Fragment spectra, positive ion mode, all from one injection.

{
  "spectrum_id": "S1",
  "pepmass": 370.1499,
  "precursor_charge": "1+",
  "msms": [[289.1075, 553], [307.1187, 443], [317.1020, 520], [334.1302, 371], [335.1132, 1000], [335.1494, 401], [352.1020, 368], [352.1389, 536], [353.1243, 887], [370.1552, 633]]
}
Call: Precursor loses NH3 to 353.1243, H2O to 352.1389, H2O + NH3 to 335.1132. Candidate ion formulas, none certain: C17H24NO8+ (score 0.89, explains 64%). If C17H24NO8+: assigned ions: 353.1243 C17H21O8+, 352.1389 C17H22NO7+, 335.1132 C17H19O7+, 317.1020 C17H17O6+, 307.1187 C16H19O6+, 289.1075 C16H17O5+. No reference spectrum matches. Eluted at 3.5 min.

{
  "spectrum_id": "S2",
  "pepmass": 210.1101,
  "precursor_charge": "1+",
  "msms": [[99.0806, 23, "C6H11O+"], [112.0758, 34, "C6H10NO+"], [124.0759, 73, "C7H10NO+"], [150.0908, 15, "C9H12NO+"], [164.1069, 32], [165.0914, 15], [192.0652, 16], [192.1016, 41], [192.1377, 21], [210.1106, 1000, "C9H17NNaO3+ (precursor)"]]
}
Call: Tentative composition C9H17NNaO3+. Eluted at 4.1 min.

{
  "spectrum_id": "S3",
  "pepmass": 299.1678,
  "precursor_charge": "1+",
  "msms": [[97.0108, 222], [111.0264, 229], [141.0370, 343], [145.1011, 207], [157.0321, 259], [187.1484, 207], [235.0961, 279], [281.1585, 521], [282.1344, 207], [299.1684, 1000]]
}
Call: Precursor loses H2O to 281.1585. No formula scored well. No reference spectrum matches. Eluted at 3.7 min.

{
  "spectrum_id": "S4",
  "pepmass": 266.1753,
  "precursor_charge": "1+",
  "msms": [[206.1542, 40, "C13H20NO+"], [220.0964, 44], [220.1697, 48, "C14H22NO+"], [222.1853, 86, "C14H24NO+"], [234.1124, 52], [234.1484, 48, "C14H20NO2+"], [248.0903, 68], [248.1268, 104], [248.1660, 64], [266.1754, 1000, "C15H24NO3+ (precursor)"]]
}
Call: Ion formula C15H24NO3+; adduct and structure open. Eluted at 3.7 min.

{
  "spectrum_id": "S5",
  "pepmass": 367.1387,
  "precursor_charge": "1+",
  "msms": [[215.1070, 245, "C14H15O2+"], [223.1449, 271], [257.1176, 367, "C16H17O3+"], [275.1288, 260, "C16H19O4+"], [285.1127, 389, "C17H17O4+"], [303.1239, 591, "C17H19O5+"], [321.1358, 379], [331.1199, 385], [349.1324, 894], [367.1411, 1000, "C18H23O8+ (precursor)"]]
}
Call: Likely formula C18H22O8 ([M+H]+, ion C18H23O8+). Eluted at 3.9 min.

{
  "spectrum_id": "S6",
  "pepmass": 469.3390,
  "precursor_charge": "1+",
  "msms": [[100.1122, 174, "C6H14N+"], [175.0755, 144, "C11H11O2+"], [210.1488, 167, "C12H20NO2+"], [324.2654, 157, "C18H34N3O2+"], [341.1391, 139], [369.1338, 124], [433.3167, 316, "C24H41N4O3+"], [434.1485, 151], [451.3282, 1000, "C24H43N4O4+"], [469.3373, 557, "C24H45N4O5+ (precursor)"]]
}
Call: Tentative composition C24H45N4O5+. Eluted at 3.9 min.

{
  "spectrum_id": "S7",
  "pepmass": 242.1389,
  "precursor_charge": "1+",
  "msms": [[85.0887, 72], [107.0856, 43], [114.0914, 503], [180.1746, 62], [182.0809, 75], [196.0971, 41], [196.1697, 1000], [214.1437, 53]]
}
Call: Tentative composition C12H20NO4+. Eluted at 3.7 min.

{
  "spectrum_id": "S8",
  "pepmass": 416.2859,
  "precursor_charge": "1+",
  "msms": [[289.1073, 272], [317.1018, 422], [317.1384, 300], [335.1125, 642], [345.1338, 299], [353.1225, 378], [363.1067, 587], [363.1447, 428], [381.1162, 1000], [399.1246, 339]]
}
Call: Tentative composition C18H42NO9+. Some main peaks are unassigned, so the spectrum may be mixed. Eluted at 3.6 min.

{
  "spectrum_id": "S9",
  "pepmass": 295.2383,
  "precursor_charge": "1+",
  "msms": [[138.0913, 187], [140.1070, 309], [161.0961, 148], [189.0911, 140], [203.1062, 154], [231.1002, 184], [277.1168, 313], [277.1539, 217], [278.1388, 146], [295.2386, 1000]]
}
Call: Tentative composition C17H31N2O2+. Eluted at 3.7 min.

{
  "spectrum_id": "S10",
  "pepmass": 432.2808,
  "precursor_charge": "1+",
  "msms": [[87.0442, 51, "C4H7O2+"], [89.0598, 1000, "C4H9O2+"], [133.0860, 729, "C6H13O3+"], [177.1123, 223, "C8H17O4+"], [415.2541, 205, "C18H39O10+"]]
}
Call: Likely Nonaethylene glycol, OCCOCCOCCOCCOCCOCCOCCOCCOCCO (C18H38O10, [M+NH4]+). Likely class: Organooxygen compounds. Eluted at 3.9 min.
Structure candidates for C18H38O10 [M+NH4]+, most likely first: Nonaethylene glycol, OCCOCCOCCOCCOCCOCCOCCOCCOCCO (0.88) | not listed (0.12)

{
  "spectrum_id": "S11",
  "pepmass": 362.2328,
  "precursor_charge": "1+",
  "msms": [[138.0914, 43, "C8H12NO+"], [186.1127, 43, "C9H16NO3+"], [202.1227, 56, "C13H16NO+"], [207.1142, 61], [238.1442, 109, "C13H20NO3+"], [281.1032, 41], [294.1703, 361, "C16H24NO4+"], [327.1077, 56], [344.2244, 45], [362.2346, 1000, "C21H32NO4+ (precursor)"]]
}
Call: Likely formula C21H31NO4 ([M+H]+, ion C21H32NO4+). Eluted at 4.1 min.

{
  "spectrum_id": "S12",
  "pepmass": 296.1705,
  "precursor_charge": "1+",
  "msms": [[87.0442, 322, "C4H7O2+"], [89.0598, 460, "C4H9O2+"], [103.0390, 1000, "C4H7O3+"], [131.0704, 297, "C6H11O3+"], [133.0860, 187, "C6H13O3+"], [147.0654, 137, "C6H11O4+"], [175.0967, 161, "C8H15O4+"], [177.1123, 156, "C8H17O4+"], [269.1597, 127, "C11H25O7+"], [279.1451, 233, "C12H23O7+"]]
}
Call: Tentatively 1,4,7,10,13,16-hexaoxacyclooctadecan-2-one, O=C1COCCOCCOCCOCCOCCO1 (C12H22O7, [M+NH4]+). Eluted at 3.7 min.
Structure candidates for C12H22O7 [M+NH4]+, most likely first: 1,4,7,10,13,16-hexaoxacyclooctadecan-2-one, O=C1COCCOCCOCCOCCOCCO1 (0.65) | not listed (0.35)

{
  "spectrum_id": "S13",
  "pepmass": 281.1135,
  "msms": [[189.0906, 76, "C12H13O2+"], [207.0767, 1000, "C10H11N2O3+"], [217.1216, 80], [221.0937, 269], [235.0935, 72], [236.1291, 66], [263.1001, 71], [263.1388, 154], [264.1233, 112], [281.1118, 625, "C13H17N2O5+ (precursor)"]]
}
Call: Likely formula C13H16N2O5 ([M+H]+, ion C13H17N2O5+). Eluted at 3.8 min.

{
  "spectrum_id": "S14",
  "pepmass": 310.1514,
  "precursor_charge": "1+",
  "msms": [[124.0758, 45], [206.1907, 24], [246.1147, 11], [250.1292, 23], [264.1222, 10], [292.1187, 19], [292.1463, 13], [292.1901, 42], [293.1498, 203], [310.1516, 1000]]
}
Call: Precursor loses C2H4O2 to 250.1292. Small ions: 124.0758 C7H10NO+. No formula scored well. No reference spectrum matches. Eluted at 4.0 min.

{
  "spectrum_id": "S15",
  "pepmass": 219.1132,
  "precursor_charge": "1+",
  "msms": [[132.0808, 48, "C9H10N+"], [159.0919, 708, "C10H11N2+"], [160.0759, 1000, "C10H10NO+"], [177.1025, 400, "C10H13N2O+"], [201.1026, 179, "C12H13N2O+"], [219.1139, 238, "C12H15N2O2+ (precursor)"]]
}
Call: [M+H]+ of C12H14N2O2; a weak lead is N-Acetylserotonin, CC(=O)NCCc1c[nH]c2ccc(O)cc12 or something close to it. Likely class: Indoles and derivatives. Eluted at 3.9 min.
Structure candidates for C12H14N2O2 [M+H]+, most likely first: N-Acetylserotonin, CC(=O)NCCc1c[nH]c2ccc(O)cc12 (0.10) | N-[2-(2-oxo-1,3-dihydroindol-3-yl)ethyl]acetamide, CC(=O)NCCC1C(=O)Nc2ccccc21 (0.09) | 1-acetyl-1,2,3,3a,8,8ahexahydropyrrolo[2,3-b]indol-3a-ol, CC(=O)N1CCC2(O)c3ccccc3NC12 (0.04) | not listed (0.77)

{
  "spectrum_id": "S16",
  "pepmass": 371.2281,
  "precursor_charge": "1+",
  "msms": [[89.0599, 1000, "C4H9O2+"], [133.0860, 614, "C6H13O3+"], [177.1124, 150, "C8H17O4+"], [243.1018, 109], [247.0964, 109], [289.1078, 151], [307.1177, 152], [335.1126, 162], [336.1109, 136], [353.1220, 155]]
}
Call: Tentatively Octaethylene glycol, OCCOCCOCCOCCOCCOCCOCCOCCO (C16H34O9, [M+H]+). Eluted at 3.6 min.
Structure candidates for C16H34O9 [M+H]+, most likely first: Octaethylene glycol, OCCOCCOCCOCCOCCOCCOCCOCCO (0.62) | not listed (0.38)

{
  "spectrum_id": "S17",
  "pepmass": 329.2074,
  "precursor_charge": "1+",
  "msms": [[177.0915, 88, "C11H13O2+"], [196.1697, 1000, "C12H22NO+"], [219.1016, 93, "C13H15O3+"], [241.1913, 68, "C13H25N2O2+"], [247.0962, 107], [265.1062, 100], [293.1028, 85], [294.0990, 87], [297.1812, 638, "C15H25N2O4+"], [311.1132, 79]]
}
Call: Tentative composition C16H29N2O5+. Possibly formed in the source. Eluted at 3.6 min.

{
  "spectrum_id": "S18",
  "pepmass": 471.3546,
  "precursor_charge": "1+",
  "msms": [[100.1122, 280, "C6H14N+"], [182.1539, 37, "C11H20NO+"], [209.1651, 125, "C12H21N2O+"], [210.1490, 204, "C12H20NO2+"], [227.1765, 38, "C12H23N2O2+"], [228.1599, 41, "C12H22NO3+"], [245.1867, 43, "C12H25N2O3+"], [337.2122, 27], [453.3431, 92, "C24H45N4O4+"], [471.3545, 1000, "C24H47N4O5+ (precursor)"]]
}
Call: [M+H]+ of C24H46N4O5; a weak lead is NCCCCCCNC(=O)CCCCC(=O)NCCCCCCNC(=O)CCCCC(=O)O or something close to it. Eluted at 4.0 min.
Structure candidates for C24H46N4O5 [M+H]+, most likely first: NCCCCCCNC(=O)CCCCC(=O)NCCCCCCNC(=O)CCCCC(=O)O (0.40) | not listed (0.60)

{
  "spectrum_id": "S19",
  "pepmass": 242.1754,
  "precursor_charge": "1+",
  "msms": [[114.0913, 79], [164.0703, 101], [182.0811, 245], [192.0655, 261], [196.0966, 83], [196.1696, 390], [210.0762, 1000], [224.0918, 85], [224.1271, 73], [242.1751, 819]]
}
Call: Tentative composition C13H24NO3+. Some main peaks are unassigned, so the spectrum may be mixed. Eluted at 3.8 min.

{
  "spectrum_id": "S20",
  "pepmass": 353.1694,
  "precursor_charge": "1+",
  "msms": [[243.1013, 82], [253.1525, 1000, "C11H22N2NaO3+"], [261.1125, 69, "C15H17O4+"], [289.1079, 100], [289.1443, 76], [307.1190, 95], [317.1030, 80], [335.1149, 131], [335.1540, 108], [353.1680, 728, "C15H26N2NaO6+ (precursor)"]]
}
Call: Tentative composition C15H26N2NaO6+. Eluted at 4.1 min.

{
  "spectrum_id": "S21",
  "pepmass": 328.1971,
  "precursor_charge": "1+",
  "msms": [[89.0599, 281, "C4H9O2+"], [103.0391, 50, "C4H7O3+"], [103.0755, 51, "C5H11O2+"], [117.0547, 1000, "C5H9O3+"], [133.0861, 164, "C6H13O3+"], [161.0813, 73, "C7H13O4+"], [177.1125, 53, "C8H17O4+"], [293.1029, 53], [311.1723, 150], [328.1923, 71]]
}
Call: [M+NH4]+ of C13H26O8; a weak lead is COC(=O)COCCOCCOCCOCCOCCO or something close to it. Eluted at 3.8 min.
Structure candidates for C13H26O8 [M+NH4]+, most likely first: COC(=O)COCCOCCOCCOCCOCCO (0.24) | not listed (0.76)

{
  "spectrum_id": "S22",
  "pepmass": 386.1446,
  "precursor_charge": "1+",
  "msms": [[287.1282, 347], [305.1022, 418, "C16H17O6+"], [323.1129, 394, "C16H19O7+"], [323.2529, 763], [333.0969, 410, "C17H17O7+"], [333.1337, 393], [341.2628, 1000], [351.1075, 724, "C17H19O8+"], [351.1445, 490], [369.1146, 417]]
}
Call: Likely formula C17H20O9 ([M+NH4]+, ion C17H24NO9+). Eluted at 3.7 min.

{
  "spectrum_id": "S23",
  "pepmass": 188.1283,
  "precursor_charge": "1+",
  "msms": [[83.0857, 112, "C6H11+"], [97.1013, 271, "C7H13+"], [107.0856, 322, "C8H11+"], [124.1122, 140, "C8H14N+"], [125.0962, 373, "C8H13O+"], [135.0805, 255, "C9H11O+"], [142.1228, 196, "C8H16NO+"], [152.1071, 93, "C9H14NO+"], [153.0911, 202, "C9H13O2+"], [170.1177, 1000, "C9H16NO2+"]]
}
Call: Tentatively 9-amino-9-oxononanoic acid, NC(=O)CCCCCCCC(=O)O (C9H17NO3, [M+H]+). Likely class: Fatty Acyls. Eluted at 4.1 min.
Structure candidates for C9H17NO3 [M+H]+, most likely first: 9-amino-9-oxononanoic acid, NC(=O)CCCCCCCC(=O)O (0.53) | 8-amino-7-oxononanoic acid, CC(N)C(=O)CCCCCC(=O)O (0.07) | 8-amino-2-methyl-8-oxooctanoic acid, CC(CCCCCC(N)=O)C(=O)O (0.05) | not listed (0.35)

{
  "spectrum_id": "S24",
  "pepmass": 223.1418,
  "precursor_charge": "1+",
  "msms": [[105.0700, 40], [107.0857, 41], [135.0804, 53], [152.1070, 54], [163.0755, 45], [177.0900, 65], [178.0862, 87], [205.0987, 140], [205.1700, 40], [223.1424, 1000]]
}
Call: Ion formula C10H20N2NaO2+; adduct and structure open. This ion alone may not settle the call. Eluted at 3.7 min.

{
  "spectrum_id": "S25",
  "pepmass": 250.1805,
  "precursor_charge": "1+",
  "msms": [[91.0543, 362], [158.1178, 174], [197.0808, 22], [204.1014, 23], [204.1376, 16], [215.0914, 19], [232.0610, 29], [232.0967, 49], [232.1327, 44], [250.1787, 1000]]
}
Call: Candidate ion formulas, none certain: C15H24NO2+ (score 0.88, explains 39%). If right, neutral C15H23NO2, [M+H]+. If C15H24NO2+: fragments: 204.1376 C13H18NO+, 158.1178 C8H16NO2+, 91.0543 C7H7+. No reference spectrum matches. Eluted at 3.6 min.

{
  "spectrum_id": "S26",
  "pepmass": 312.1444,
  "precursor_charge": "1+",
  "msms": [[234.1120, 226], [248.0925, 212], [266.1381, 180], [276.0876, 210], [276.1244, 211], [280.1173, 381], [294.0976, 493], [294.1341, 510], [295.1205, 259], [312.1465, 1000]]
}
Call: Precursor loses H2O to 294.1341, CH4O to 280.1173, 2 H2O to 276.1244, CH2O2 to 266.1381. No formula scored well. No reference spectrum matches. Eluted at 3.6 min.

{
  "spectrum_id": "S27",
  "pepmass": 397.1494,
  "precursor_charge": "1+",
  "msms": [[269.1185, 257, "C17H17O3+"], [273.1133, 285, "C16H17O4+"], [287.1292, 270], [315.1238, 568, "C18H19O5+"], [333.1359, 422], [343.1194, 262], [351.1451, 262, "C18H23O7+"], [361.1307, 450], [379.1421, 604], [397.1495, 1000, "C19H25O9+ (precursor)"]]
}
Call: Likely formula C19H24O9 ([M+H]+, ion C19H25O9+). Eluted at 3.9 min.

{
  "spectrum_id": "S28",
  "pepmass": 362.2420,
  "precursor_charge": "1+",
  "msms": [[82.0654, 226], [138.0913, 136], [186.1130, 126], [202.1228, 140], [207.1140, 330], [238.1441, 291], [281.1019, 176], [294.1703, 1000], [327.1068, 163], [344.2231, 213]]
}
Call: Small ions: 138.0913 C8H12NO+, 82.0654 C5H8N+. No formula scored well. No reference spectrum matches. Eluted at 4.0 min.

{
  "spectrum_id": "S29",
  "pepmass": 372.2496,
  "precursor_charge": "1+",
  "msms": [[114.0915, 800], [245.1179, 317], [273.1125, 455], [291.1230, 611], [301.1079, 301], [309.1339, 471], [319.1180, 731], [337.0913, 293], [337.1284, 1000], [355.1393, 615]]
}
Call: Ion formula C18H34N3O5+; adduct and structure open. A better scan would help confirm this. Some main peaks are unassigned, so the spectrum may be mixed. Eluted at 3.9 min.

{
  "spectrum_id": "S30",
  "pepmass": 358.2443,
  "msms": [[89.0598, 798, "C4H9O2+"], [103.0754, 1000, "C5H11O2+"], [133.0860, 525, "C6H13O3+"], [147.1017, 412, "C7H15O3+"], [182.1178, 722, "C10H16NO2+"], [277.1075, 221], [309.1808, 300], [323.1130, 432], [341.1230, 221], [341.2152, 456]]
}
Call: Tentative composition C15H36NO8+. Eluted at 4.0 min.

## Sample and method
Source given for the study: environmental samples
MS platform: Q Exactive
Material: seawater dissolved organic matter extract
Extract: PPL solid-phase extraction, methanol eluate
Setting: dark incubation experiment
Data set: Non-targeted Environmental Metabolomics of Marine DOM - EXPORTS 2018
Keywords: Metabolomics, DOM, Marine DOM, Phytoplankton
